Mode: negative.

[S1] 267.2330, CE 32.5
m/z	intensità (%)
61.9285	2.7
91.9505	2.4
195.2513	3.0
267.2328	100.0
Tentative composition C17H31O2-. It comes off at 141 s.

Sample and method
Organism: Homo sapiens
Instrument: Thermo Q Exactive Orbitrap
Clinical group: MSUD after liver transplant
Extract: methanol
Material: whole blood
Method: reversed-phase C18, negative mode
Sample metadata: disease state: MSUD with transplant; chromatography: Reversed phase; Phenomenex Kinetex C18 (30 x 2.1mm,1.7um)
Data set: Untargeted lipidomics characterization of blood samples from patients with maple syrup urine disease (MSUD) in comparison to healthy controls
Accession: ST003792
